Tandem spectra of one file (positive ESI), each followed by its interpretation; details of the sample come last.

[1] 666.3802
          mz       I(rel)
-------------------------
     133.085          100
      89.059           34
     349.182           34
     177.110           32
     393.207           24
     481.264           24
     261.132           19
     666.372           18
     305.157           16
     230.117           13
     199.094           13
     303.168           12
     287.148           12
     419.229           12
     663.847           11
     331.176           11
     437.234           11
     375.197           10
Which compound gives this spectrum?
Low-mass fragments fit 133.085 C6H13O3+, 89.059 C4H9O2+. Possible markers: 133.085 (polyethylene glycol unit), 89.059 (polyethylene glycol unit). No confident formula. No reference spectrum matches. Elutes at 3.9 min.

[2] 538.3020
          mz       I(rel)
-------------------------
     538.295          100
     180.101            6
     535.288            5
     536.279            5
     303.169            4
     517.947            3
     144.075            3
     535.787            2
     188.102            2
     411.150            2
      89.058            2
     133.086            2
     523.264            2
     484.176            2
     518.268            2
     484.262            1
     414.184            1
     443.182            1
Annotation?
Neutral losses: 3 H2O to 484.262. Low-mass fragments fit 133.086 C6H13O3+, 89.058 C4H9O2+. Possible markers: 133.086 (polyethylene glycol unit), 89.058 (polyethylene glycol unit). No confident formula. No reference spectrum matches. Elutes at 4.0 min.

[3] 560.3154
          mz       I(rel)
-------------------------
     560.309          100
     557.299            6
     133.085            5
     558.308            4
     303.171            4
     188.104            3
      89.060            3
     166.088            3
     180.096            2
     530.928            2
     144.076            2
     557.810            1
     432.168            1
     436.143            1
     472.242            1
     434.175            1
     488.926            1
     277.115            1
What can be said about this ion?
Low-mass fragments fit 133.085 C6H13O3+, 89.060 C4H9O2+. Possible markers: 133.085 (polyethylene glycol unit), 89.060 (polyethylene glycol unit). No confident formula. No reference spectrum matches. Elutes at 4.0 min.

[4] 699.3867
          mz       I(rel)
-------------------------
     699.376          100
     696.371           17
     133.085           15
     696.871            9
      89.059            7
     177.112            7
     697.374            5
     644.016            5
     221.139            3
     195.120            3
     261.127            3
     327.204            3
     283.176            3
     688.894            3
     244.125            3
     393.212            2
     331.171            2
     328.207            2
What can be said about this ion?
Low-mass fragments fit 133.085 C6H13O3+, 89.059 C4H9O2+. Possible markers: 133.085 (polyethylene glycol unit), 89.059 (polyethylene glycol unit). No confident formula. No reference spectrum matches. Elutes at 3.9 min.

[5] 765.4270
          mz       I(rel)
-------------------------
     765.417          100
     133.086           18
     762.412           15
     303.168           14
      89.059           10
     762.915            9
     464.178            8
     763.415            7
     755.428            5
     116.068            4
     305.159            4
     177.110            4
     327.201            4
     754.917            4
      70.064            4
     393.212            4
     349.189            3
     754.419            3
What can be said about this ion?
Low-mass fragments fit 133.086 C6H13O3+, 89.059 C4H9O2+, 70.064 C4H8N+. Possible markers: 133.086 (polyethylene glycol unit), 89.059 (polyethylene glycol unit), 70.064 (proline immonium). No confident formula. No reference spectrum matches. Elutes at 4.0 min.

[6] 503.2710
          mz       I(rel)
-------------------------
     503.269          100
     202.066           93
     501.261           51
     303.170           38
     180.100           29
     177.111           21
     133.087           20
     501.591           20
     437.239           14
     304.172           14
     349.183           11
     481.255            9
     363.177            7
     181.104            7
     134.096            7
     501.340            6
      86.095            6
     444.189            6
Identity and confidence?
Low-mass fragments fit 134.096 C9H12N+, 86.095 C5H12N+. No confident formula. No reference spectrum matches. Elutes at 4.0 min.

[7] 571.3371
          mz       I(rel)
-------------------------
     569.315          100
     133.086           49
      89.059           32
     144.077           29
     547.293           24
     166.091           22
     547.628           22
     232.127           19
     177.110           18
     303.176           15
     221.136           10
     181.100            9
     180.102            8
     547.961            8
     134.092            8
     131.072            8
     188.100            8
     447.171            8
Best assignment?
Fragment formulas: 177.110 C8H17O4+, 133.086 C6H13O3+, 89.059 C4H9O2+. Ion formula probably C26H51O13+. Elutes at 4.1 min.

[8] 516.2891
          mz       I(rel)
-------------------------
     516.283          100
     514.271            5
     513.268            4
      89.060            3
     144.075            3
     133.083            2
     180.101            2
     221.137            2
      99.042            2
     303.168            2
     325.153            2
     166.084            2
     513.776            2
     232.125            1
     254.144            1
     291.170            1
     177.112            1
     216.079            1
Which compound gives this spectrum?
Low-mass fragments fit 144.075 C5H10N3O2+, 89.060 C4H9O2+. Possible markers: 89.060 (polyethylene glycol unit). No confident formula. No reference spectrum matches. Elutes at 3.9 min.

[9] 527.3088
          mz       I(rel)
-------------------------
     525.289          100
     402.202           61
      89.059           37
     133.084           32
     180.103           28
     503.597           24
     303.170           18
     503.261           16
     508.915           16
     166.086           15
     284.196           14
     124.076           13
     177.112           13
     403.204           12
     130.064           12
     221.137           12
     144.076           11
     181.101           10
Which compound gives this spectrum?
Low-mass fragments fit 166.086 C9H12NO2+, 130.064 C9H8N+, 124.076 C7H10NO+, 89.059 C4H9O2+. Possible markers: 89.059 (polyethylene glycol unit). No confident formula. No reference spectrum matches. Elutes at 4.0 min.

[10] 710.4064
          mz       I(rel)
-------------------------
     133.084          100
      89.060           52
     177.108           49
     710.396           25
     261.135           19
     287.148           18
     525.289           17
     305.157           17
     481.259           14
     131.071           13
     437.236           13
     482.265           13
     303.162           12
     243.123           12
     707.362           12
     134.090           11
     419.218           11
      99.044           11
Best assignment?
Low-mass fragments fit 99.044 C5H7O2+, 89.060 C4H9O2+. Possible markers: 89.060 (polyethylene glycol unit). No confident formula. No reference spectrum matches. Elutes at 4.0 min.

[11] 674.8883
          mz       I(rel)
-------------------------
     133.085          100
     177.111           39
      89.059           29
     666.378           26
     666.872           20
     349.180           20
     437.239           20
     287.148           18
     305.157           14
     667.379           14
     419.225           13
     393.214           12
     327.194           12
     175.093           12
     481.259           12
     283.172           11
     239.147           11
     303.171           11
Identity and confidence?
Low-mass fragments fit 89.059 C4H9O2+. Possible markers: 89.059 (polyethylene glycol unit). No confident formula. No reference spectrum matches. Elutes at 3.9 min.

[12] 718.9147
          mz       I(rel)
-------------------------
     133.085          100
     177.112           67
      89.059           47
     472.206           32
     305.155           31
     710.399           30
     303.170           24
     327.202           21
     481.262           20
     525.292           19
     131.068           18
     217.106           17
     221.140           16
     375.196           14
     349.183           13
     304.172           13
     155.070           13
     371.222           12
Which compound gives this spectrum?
Low-mass fragments fit 133.085 C6H13O3+, 89.059 C4H9O2+. Possible markers: 133.085 (polyethylene glycol unit), 89.059 (polyethylene glycol unit). No confident formula. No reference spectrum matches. Elutes at 4.0 min.

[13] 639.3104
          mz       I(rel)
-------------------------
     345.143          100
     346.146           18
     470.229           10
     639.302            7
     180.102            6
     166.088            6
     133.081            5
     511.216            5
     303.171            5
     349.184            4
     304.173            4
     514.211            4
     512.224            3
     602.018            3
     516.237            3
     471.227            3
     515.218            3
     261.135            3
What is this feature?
Likely formula C33H42N4O9 ([M+H]+, ion C33H43N4O9+). A better scan would help confirm this. Elutes at 4.0 min.

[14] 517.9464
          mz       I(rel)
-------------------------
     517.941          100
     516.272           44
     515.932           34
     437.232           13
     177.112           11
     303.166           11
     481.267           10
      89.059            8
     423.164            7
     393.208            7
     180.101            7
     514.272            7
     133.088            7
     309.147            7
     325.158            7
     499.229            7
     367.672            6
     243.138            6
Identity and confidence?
Low-mass fragments fit 89.059 C4H9O2+. Possible markers: 89.059 (polyethylene glycol unit). No confident formula. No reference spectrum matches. Elutes at 4.0 min.

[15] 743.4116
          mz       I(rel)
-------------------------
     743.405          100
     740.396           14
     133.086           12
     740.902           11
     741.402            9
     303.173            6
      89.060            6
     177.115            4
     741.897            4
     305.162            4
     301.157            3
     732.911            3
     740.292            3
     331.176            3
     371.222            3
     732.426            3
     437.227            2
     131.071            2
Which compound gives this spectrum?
Low-mass fragments fit 133.086 C6H13O3+, 89.060 C4H9O2+. Possible markers: 133.086 (polyethylene glycol unit), 89.060 (polyethylene glycol unit). No confident formula. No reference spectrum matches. Elutes at 4.0 min.

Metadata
Species: Homo sapiens
Instrument: maXis
Study design: Untargeted metabolomics of human fecal samples from people with inflammatory bowel disease (Crohn's disease, ulcerative colitis) and healthy people, to relate metabolite profiles to disease group and severity. Runs include extraction blanks, no-injection blanks and standard mixes.
Preparation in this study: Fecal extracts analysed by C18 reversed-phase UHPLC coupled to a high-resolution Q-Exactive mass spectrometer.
Clinical group: ulcerative colitis
Material: feces
Project: IBD Severity Part 2 Human Samples
Tags: Human, IBD, Fecal, Serum
